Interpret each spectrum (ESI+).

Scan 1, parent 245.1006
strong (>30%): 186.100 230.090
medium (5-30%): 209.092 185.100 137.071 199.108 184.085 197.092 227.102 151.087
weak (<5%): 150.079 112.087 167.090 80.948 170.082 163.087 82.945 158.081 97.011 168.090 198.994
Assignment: Low-mass fragments fit 151.087 C8H11N2O+, 137.071 C7H9N2O+. Formula: undetermined. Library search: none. Eluted at 41 s.

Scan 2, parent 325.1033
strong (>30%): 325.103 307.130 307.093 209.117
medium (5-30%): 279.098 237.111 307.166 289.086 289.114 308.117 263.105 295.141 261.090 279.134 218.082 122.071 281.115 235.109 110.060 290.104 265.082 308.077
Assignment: Best ion formula, uncertain: C14H17N2O7+. This spectrum alone may not be enough to confirm it. Eluted at 67 s.

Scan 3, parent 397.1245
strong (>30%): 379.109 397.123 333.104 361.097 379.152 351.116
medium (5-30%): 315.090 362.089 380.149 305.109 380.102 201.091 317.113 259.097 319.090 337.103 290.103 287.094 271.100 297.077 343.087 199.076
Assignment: Precursor loses C2H4O2 to 337.103. Formula: undetermined. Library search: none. Eluted at 104 s.

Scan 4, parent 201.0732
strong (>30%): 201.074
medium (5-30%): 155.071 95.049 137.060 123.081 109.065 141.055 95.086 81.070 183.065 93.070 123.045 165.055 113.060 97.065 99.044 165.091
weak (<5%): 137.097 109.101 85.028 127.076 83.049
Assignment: Formula: undetermined. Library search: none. Eluted at 137 s.

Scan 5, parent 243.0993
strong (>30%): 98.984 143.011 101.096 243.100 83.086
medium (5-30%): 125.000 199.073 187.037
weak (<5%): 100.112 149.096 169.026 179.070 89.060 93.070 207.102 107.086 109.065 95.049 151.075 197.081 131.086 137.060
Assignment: Tentatively 2-butoxyethyl 2-hydroxyethyl hydrogen phosphate, CCCCOCCOP(=O)(O)OCCO (C8H19O6P, [M+H]+). Eluted at 168 s.
Annotated peaks: 83.086 C6H11+ (loss of C2H9O6P); 98.984 H4O4P+ (loss of C8H16O2); 101.096 C6H13O+ (loss of C2H7O5P); 125.000 C2H6O4P+ (loss of C6H14O2); 143.011 C2H8O5P+ (loss of C6H12O); 187.037 C4H12O6P+ (loss of C4H8); 199.073 C6H16O5P+ (loss of C2H4O); 243.100 C8H20O6P+ (precursor)
Ranked candidates for C8H19O6P [M+H]+: 2-butoxyethyl 2-hydroxyethyl hydrogen phosphate, CCCCOCCOP(=O)(O)OCCO (63%); none of these (37%)

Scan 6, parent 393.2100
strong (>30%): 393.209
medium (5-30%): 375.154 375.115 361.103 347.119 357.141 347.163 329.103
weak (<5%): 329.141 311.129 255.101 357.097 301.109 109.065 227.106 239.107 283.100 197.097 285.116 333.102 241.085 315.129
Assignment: Composition C16H34NaO9+; not identified further. Another ion of the same compound would help confirm this. Eluted at 192 s.

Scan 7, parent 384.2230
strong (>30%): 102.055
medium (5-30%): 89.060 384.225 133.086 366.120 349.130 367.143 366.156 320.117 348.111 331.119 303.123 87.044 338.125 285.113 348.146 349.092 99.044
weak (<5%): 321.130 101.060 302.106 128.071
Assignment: Ion C16H34NO9+, likely [M+H]+ of C16H33NO9; structure open. Eluted at 211 s.
Annotated peaks: 87.044 C4H7O2+; 89.060 C4H9O2+; 99.044 C5H7O2+; 101.060 C5H9O2+; 102.055 C4H8NO2+; 128.071 C6H10NO2+; 384.225 C16H34NO9+ (precursor)

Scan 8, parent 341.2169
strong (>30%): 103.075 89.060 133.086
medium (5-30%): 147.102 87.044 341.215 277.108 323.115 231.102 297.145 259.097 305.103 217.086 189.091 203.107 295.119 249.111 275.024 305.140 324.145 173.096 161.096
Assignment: Tentatively COCCOCCOCCOCCOCCOCCOCCO or a related isomer (C15H32O8, [M+H]+). Eluted at 239 s.
Annotated peaks: 87.044 C4H7O2+; 89.060 C4H9O2+; 103.075 C5H11O2+; 147.102 C7H15O3+ (loss of C8H18O5); 161.096 C11H13O+ (loss of C4H20O7); 173.096 C12H13O+ (loss of C3H20O7); 341.215 C15H33O8+ (precursor)
Ranked candidates for C15H32O8 [M+H]+: COCCOCCOCCOCCOCCOCCOCCO (39%); none of these (61%)

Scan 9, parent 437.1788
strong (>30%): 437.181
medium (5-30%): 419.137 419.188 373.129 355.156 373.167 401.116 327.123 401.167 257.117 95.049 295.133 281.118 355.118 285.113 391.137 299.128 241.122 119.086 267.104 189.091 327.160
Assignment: Composition C17H34KO10+; not identified further. Another ion of the same compound would help confirm this. Eluted at 262 s.

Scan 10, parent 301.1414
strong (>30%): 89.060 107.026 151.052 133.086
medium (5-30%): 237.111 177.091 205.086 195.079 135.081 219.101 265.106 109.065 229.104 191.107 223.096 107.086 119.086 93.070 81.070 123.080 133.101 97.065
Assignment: Best ion formula, uncertain: C16H22NaO4+. Eluted at 270 s.
Annotated peaks: 81.070 C6H9+; 93.070 C7H9+; 97.065 C6H9O+; 107.086 C8H11+ (loss of C8H11NaO4); 109.065 C7H9O+ (loss of C9H13NaO3); 119.086 C9H11+ (loss of C7H11NaO4); 123.080 C8H11O+ (loss of C8H11NaO3); 135.081 C9H11O+ (loss of C7H11NaO3); 177.091 C11H13O2+ (loss of C5H9NaO2); 191.107 C12H15O2+ (loss of C4H7NaO2); 195.079 C12H12NaO+ (loss of C4H10O3); 205.086 C12H13O3+ (loss of C4H9NaO); 219.101 C13H15O3+ (loss of C3H7NaO)

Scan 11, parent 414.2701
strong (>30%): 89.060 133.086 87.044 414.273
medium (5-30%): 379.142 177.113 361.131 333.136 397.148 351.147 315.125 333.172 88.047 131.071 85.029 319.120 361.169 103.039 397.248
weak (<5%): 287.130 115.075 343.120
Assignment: Ion C18H40NO9+, likely [M+NH4]+ of C18H36O9; structure open. Eluted at 275 s.
Annotated peaks: 85.029 C4H5O2+; 87.044 C4H7O2+; 89.060 C4H9O2+; 103.039 C4H7O3+; 115.075 C6H11O2+; 131.071 C6H11O3+; 177.113 C8H17O4+; 414.273 C18H40NO9+ (precursor)
Ranked candidates: C=COCCOCCOCCOCCOCCOCCOCCOCCO as [M+NH4]+ (13%); NCCOCCOCCOCCOCCOCCOCCOCCOCCO as [M+H]+ (8%); none of these (79%)

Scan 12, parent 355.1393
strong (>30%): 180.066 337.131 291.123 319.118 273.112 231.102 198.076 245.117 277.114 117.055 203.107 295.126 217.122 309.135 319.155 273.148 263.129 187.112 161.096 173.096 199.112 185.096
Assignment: Ion C17H23O8+, likely [M+H]+ of C17H22O8; structure open. Eluted at 275 s.
Annotated peaks: 117.055 C5H9O3+; 161.096 C11H13O+ (loss of C6H10O7); 173.096 C12H13O+ (loss of C5H10O7); 185.096 C13H13O+ (loss of C4H10O7); 187.112 C13H15O+ (loss of C4H8O7); 199.112 C14H15O+ (loss of C3H8O7); 203.107 C13H15O2+ (loss of C4H8O6); 217.122 C14H17O2+ (loss of C3H6O6); 231.102 C14H15O3+ (loss of C3H8O5); 245.117 C15H17O3+ (loss of C2H6O5); 263.129 C15H19O4+ (loss of C2H4O4); 273.112 C16H17O4+ (loss of CH6O4); 291.123 C16H19O5+ (loss of CH2O2 + H2O); 319.118 C17H19O6+ (loss of 2 H2O)

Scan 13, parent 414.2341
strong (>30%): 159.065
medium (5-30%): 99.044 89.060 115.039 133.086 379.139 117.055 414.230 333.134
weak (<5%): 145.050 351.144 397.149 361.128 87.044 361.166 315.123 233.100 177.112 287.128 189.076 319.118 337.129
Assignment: Ion C17H36NO10+, likely [M+NH4]+ of C17H32O10; structure open. A better scan would help confirm this. Eluted at 291 s.
Annotated peaks: 89.060 C4H9O2+; 99.044 C5H7O2+; 115.039 C5H7O3+; 117.055 C5H9O3+; 145.050 C6H9O4+; 159.065 C7H11O4+; 414.230 C17H36NO10+ (precursor)
Ranked candidates for C17H32O10 [M+NH4]+: CCOC(=O)COCCOCCOCCOCCOCCOCC(=O)OC (in silico) (15%); COC(=O)CCOCCOCCOCCOCCOCCOCCC(=O)O (3%); none of these (82%)

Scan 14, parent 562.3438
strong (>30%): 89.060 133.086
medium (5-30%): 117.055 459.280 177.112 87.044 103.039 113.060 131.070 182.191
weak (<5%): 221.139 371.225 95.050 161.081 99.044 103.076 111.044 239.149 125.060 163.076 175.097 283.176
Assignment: Ion C24H52NO13+, likely [M+NH4]+ of C24H48O13; structure open. Eluted at 293 s.
Annotated peaks: 87.044 C4H7O2+; 89.060 C4H9O2+; 103.039 C4H7O3+; 113.060 C6H9O2+; 117.055 C5H9O3+; 131.070 C6H11O3+; 177.112 C8H17O4+; 182.191 C12H24N+; 221.139 C10H21O5+; 459.280 C20H43O11+ (loss of C4H9NO2)
Ranked candidates for C24H48O13 [M+NH4]+: COC(=O)CCOCCOCCOCCOCCOCCOCCOCCOCCOCCOCCO (40%); O=C(O)CCCOCCOCCOCCOCCOCCOCCOCCOCCOCCOCCO (in silico) (4%); none of these (56%)

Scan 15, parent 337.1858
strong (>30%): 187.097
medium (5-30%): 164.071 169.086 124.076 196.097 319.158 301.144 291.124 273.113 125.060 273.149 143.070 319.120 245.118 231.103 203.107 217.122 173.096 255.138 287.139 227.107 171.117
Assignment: Best ion formula, uncertain: C15H29O8+. Another ion of the same compound would help confirm this. Eluted at 294 s.
Annotated peaks: 125.060 C7H9O2+; 143.070 C7H11O3+ (loss of C8H18O5); 169.086 C9H13O3+ (loss of C6H16O5); 171.117 C13H15+ (loss of C2H14O8); 173.096 C12H13O+ (loss of C3H16O7); 187.097 C9H15O4+ (loss of C6H14O4); 203.107 C13H15O2+ (loss of C2H14O6); 217.122 C14H17O2+ (loss of CH12O6)

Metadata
Source given for the study: environmental samples
Acquired on: Q Exactive
Material: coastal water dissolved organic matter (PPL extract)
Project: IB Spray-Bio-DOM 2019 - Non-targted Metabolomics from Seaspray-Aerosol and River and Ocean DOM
